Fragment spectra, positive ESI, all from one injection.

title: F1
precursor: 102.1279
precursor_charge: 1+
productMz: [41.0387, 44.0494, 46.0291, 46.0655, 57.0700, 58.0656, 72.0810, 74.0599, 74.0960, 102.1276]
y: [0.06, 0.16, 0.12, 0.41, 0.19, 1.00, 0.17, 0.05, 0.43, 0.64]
ann: ["C3H5+ (C3H11N lost)", "C2H6N+ (C4H10 lost)", null, "C2H8N+ (C4H8 lost)", "C4H9+ (C2H7N lost)", "C3H8N+ (C3H8 lost)", "C4H10N+ (C2H6 lost)", null, "C4H12N+ (C2H4 lost)", "C6H16N+ (precursor)"]
ID: [M+H]+ of C6H15N, probably Triethylamine, CCN(CC)CC. Estimated probability 0.80.
Possible structures for C6H15N [M+H]+ (probability): Triethylamine, CCN(CC)CC (80%); something else (20%)

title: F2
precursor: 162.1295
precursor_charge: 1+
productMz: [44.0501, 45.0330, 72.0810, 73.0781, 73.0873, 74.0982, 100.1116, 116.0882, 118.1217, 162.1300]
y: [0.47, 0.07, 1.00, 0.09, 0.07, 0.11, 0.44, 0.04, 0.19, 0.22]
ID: Low-mass fragments fit 100.1116 C6H14N+, 72.0810 C4H10N+, 44.0501 C2H6N+.

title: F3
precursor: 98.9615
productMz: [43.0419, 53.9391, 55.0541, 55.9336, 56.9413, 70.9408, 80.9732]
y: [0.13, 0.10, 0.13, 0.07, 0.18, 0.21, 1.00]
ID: Reads as inorganic or metal-containing ion. Estimated probability 0.80.

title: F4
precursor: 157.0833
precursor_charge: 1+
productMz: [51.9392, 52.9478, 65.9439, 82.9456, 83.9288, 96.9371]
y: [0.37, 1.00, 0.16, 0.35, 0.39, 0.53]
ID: Reads as inorganic or metal-containing ion. Estimated probability 0.80.

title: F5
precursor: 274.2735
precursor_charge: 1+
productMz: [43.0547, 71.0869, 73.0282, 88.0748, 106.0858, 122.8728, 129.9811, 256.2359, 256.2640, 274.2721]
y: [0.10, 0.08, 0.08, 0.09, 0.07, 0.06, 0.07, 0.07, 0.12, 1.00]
ann: ["C3H7+", null, "C3H5O2+", "C4H10NO+", "C4H12NO2+", null, null, null, "C16H34NO+ (H2O lost)", "C16H36NO2+ (precursor)"]
ID: Ion formula C16H36NO2+; adduct and structure open. Estimated probability 0.99.
Possible structures (probability): Palmitic acid, CCCCCCCCCCCCCCCC(=O)O as [M+NH4]+ (30%); Lauryldiethanolamine, CCCCCCCCCCCCN(CCO)CCO as [M+H]+ (12%); something else (58%)

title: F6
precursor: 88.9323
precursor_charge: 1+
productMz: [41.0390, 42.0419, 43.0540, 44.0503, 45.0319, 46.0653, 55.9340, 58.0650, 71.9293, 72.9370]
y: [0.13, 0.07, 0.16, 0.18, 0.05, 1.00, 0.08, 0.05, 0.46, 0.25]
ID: Probably not a sample metabolite as such: iron adduct ion, FeHO2+. Estimated probability 0.97.

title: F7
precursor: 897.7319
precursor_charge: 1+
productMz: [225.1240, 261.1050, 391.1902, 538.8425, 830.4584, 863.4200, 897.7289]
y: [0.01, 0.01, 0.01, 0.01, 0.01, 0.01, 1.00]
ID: Ion formula C55H102KO6+; adduct and structure open. This ion alone may not settle the call.

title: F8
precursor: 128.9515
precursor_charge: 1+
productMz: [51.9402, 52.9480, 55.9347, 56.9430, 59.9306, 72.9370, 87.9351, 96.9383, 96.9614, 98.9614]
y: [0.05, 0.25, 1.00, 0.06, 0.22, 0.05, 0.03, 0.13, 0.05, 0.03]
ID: Reads as inorganic or metal-containing ion. Estimated probability 0.80.

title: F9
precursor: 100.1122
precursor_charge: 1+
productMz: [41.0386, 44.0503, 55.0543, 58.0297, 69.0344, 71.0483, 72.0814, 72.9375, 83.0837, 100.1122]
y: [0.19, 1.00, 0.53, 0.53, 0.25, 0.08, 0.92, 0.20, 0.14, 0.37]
ann: ["C3H5+ (C3H9N lost)", "C2H6N+ (C4H8 lost)", "C4H7+ (C2H7N lost)", null, null, null, "C4H10N+ (C2H4 lost)", null, null, "C6H14N+ (precursor)"]
ID: [M+H-H2O]+ of C6H15NO; best candidate, uncertain: N,N-Diethylethanolamine, CCN(CC)CCO. This ion alone may not settle the call. Estimated probability 0.54.

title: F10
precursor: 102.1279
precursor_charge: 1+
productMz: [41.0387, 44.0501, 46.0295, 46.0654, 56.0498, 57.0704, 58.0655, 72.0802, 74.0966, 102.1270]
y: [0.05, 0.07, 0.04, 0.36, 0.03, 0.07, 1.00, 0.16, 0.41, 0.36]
ann: ["C3H5+ (C3H11N lost)", "C2H6N+ (C4H10 lost)", null, "C2H8N+ (C4H8 lost)", null, "C4H9+ (C2H7N lost)", "C3H8N+ (C3H8 lost)", "C4H10N+ (C2H6 lost)", "C4H12N+ (C2H4 lost)", "C6H16N+ (precursor)"]
ID: [M+H]+ of C6H15N, probably Triethylamine, CCN(CC)CC. Likely class: Organonitrogen compounds. Estimated probability 0.80.
Possible structures for C6H15N [M+H]+ (probability): Triethylamine, CCN(CC)CC (80%); something else (20%)

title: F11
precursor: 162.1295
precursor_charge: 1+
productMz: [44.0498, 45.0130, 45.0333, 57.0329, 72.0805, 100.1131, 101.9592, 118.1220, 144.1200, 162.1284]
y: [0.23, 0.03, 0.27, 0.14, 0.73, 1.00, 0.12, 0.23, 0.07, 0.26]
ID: Low-mass fragments fit 72.0805 C4H10N+, 44.0498 C2H6N+.

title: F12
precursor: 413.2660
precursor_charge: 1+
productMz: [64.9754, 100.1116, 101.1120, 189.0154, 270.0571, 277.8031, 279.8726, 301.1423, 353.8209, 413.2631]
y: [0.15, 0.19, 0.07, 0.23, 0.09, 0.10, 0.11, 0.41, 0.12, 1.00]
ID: Ion formula probably C24H38NaO4+.

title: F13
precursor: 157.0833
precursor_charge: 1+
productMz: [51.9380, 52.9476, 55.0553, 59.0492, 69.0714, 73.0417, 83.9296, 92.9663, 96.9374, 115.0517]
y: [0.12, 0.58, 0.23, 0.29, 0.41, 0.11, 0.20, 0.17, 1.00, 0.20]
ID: Reads as inorganic or metal-containing ion. Estimated probability 0.80.

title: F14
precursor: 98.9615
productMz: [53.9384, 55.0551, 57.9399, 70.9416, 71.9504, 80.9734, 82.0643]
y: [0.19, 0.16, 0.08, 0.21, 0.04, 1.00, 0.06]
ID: Reads as inorganic or metal-containing ion. Estimated probability 0.80.

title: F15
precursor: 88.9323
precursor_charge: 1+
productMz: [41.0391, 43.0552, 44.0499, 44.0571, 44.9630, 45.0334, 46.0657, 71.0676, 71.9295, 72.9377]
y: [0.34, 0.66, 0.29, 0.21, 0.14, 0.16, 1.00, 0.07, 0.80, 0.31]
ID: Probably not a sample metabolite as such: iron adduct ion, FeHO2+. Estimated probability 0.97.

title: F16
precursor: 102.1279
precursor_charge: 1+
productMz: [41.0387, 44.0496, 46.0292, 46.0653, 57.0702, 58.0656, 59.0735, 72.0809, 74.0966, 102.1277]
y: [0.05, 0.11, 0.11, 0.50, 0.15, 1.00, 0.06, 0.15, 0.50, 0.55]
ann: ["C3H5+ (C3H11N lost)", "C2H6N+ (C4H10 lost)", null, "C2H8N+ (C4H8 lost)", "C4H9+ (C2H7N lost)", "C3H8N+ (C3H8 lost)", null, "C4H10N+ (C2H6 lost)", "C4H12N+ (C2H4 lost)", "C6H16N+ (precursor)"]
ID: [M+H]+ of C6H15N, probably Triethylamine, CCN(CC)CC. Estimated probability 0.80.
Possible structures for C6H15N [M+H]+ (probability): Triethylamine, CCN(CC)CC (80%); something else (20%)

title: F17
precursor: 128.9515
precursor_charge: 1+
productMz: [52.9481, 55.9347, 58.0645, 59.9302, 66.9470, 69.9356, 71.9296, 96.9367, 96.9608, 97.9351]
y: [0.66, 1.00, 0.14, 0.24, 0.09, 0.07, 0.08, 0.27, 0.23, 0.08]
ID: Reads as inorganic or metal-containing ion. Estimated probability 0.80.

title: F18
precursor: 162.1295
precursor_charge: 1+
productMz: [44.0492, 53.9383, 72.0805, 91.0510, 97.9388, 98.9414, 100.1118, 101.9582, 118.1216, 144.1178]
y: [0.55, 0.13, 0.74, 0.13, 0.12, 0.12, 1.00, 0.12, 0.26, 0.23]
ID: Losses from the precursor: H2O to 144.1178. Low-mass fragments fit 100.1118 C6H14N+, 72.0805 C4H10N+, 44.0492 C2H6N+.

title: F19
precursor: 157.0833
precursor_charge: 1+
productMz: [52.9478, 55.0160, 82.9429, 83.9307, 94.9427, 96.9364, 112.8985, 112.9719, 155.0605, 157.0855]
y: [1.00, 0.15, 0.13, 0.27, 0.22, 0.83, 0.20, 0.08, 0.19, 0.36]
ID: Reads as inorganic or metal-containing ion. Estimated probability 0.80.

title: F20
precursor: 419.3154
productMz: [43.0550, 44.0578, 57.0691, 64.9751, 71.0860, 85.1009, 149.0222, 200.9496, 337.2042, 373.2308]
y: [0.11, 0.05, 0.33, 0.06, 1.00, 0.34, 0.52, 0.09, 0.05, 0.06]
ann: ["C3H7+", null, "C4H9+", null, "C5H11+", "C6H13+", "C8H5O3+", null, null, null]
ID: Ion formula probably C26H43O4+. The call may need more than this one scan. Estimated probability 0.73.

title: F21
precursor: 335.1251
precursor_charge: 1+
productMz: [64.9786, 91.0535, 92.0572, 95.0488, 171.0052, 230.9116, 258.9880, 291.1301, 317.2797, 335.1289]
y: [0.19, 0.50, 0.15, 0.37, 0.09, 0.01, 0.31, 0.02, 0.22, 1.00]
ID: Low-mass fragments fit 95.0488 C6H7O+, 91.0535 C7H7+.

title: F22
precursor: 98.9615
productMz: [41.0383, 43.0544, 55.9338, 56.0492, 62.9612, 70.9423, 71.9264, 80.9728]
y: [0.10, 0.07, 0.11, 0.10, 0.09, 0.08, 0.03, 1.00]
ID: Reads as inorganic or metal-containing ion. Estimated probability 0.80.

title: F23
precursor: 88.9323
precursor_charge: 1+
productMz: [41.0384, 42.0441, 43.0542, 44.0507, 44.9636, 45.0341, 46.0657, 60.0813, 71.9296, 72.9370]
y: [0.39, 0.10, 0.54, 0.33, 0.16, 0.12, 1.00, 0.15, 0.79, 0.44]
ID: Probably not a sample metabolite as such: iron adduct ion, FeHO2+. Estimated probability 0.97.

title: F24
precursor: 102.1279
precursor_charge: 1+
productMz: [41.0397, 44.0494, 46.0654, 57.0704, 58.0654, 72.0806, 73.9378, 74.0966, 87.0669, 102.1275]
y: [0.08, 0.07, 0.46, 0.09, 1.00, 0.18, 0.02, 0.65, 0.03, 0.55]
ann: [null, "C2H6N+ (C4H10 lost)", "C2H8N+ (C4H8 lost)", "C4H9+ (C2H7N lost)", "C3H8N+ (C3H8 lost)", "C4H10N+ (C2H6 lost)", null, "C4H12N+ (C2H4 lost)", null, "C6H16N+ (precursor)"]
ID: [M+H]+ of C6H15N, probably Triethylamine, CCN(CC)CC. Likely class: Organonitrogen compounds. Estimated probability 0.80.
Possible structures for C6H15N [M+H]+ (probability): Triethylamine, CCN(CC)CC (80%); something else (20%)

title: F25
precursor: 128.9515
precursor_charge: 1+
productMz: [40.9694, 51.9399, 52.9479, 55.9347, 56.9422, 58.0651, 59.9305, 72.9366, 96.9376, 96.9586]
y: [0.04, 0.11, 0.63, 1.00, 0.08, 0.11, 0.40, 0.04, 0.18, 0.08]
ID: Reads as inorganic or metal-containing ion. Estimated probability 0.80.

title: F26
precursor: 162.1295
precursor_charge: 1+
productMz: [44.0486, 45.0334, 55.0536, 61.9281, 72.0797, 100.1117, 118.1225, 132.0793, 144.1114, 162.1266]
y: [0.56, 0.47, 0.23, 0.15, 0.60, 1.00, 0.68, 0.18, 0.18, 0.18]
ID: Low-mass fragments fit 100.1117 C6H14N+, 44.0486 C2H6N+.

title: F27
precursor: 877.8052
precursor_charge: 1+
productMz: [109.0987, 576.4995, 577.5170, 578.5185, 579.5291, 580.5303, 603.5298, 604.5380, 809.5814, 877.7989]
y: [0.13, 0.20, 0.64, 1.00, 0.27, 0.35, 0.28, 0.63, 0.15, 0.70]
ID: Ion formula C55H106NO6+; adduct and structure open. What was isolated is the M+1 isotope of that ion.

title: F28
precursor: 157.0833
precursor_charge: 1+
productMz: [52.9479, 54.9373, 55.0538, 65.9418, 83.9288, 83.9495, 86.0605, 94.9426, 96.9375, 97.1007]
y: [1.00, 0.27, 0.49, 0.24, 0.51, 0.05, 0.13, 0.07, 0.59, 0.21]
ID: Reads as inorganic or metal-containing ion. A better scan would help confirm this. Estimated probability 0.78.

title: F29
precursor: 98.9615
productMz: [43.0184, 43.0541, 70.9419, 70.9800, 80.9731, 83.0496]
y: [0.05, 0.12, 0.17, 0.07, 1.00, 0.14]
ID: Reads as inorganic or metal-containing ion. Estimated probability 0.80.

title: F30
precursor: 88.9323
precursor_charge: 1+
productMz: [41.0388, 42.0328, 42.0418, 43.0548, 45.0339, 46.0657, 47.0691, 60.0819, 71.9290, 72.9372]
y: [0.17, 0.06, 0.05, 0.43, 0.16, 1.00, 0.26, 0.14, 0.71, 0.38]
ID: Probably not a sample metabolite as such: iron adduct ion, FeHO2+. Estimated probability 0.97.

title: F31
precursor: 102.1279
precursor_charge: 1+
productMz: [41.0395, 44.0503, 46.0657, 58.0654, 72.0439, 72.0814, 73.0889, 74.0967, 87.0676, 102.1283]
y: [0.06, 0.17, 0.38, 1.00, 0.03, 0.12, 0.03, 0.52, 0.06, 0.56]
ann: [null, "C2H6N+ (C4H10 lost)", "C2H8N+ (C4H8 lost)", "C3H8N+ (C3H8 lost)", null, "C4H10N+ (C2H6 lost)", null, "C4H12N+ (C2H4 lost)", null, "C6H16N+ (precursor)"]
ID: [M+H]+ of C6H15N, probably Triethylamine, CCN(CC)CC. Likely class: Organonitrogen compounds. Estimated probability 0.80.
Possible structures for C6H15N [M+H]+ (probability): Triethylamine, CCN(CC)CC (80%); something else (20%)

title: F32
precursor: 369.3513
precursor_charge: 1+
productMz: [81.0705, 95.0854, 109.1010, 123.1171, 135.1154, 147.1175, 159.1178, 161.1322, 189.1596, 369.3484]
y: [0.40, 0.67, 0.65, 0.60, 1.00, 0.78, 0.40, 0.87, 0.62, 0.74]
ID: Low-mass fragments fit 161.1322 C12H17+, 123.1171 C9H15+, 109.1010 C8H13+, 95.0854 C7H11+, 81.0705 C6H9+.

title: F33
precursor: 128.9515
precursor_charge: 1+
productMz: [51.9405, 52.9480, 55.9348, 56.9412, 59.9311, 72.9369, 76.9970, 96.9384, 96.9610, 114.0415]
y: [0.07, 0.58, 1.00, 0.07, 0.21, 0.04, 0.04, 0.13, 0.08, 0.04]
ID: Reads as inorganic or metal-containing ion. Estimated probability 0.80.

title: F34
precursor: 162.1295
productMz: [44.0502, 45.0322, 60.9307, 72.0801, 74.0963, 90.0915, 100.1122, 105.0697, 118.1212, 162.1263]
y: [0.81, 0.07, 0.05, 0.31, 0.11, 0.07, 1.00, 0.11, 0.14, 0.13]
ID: Low-mass fragments fit 105.0697 C8H9+, 100.1122 C6H14N+, 74.0963 C4H12N+, 72.0801 C4H10N+.

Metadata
Sample origin: Homo sapiens
MS platform: 6545 Q-TOF LC/MS
Study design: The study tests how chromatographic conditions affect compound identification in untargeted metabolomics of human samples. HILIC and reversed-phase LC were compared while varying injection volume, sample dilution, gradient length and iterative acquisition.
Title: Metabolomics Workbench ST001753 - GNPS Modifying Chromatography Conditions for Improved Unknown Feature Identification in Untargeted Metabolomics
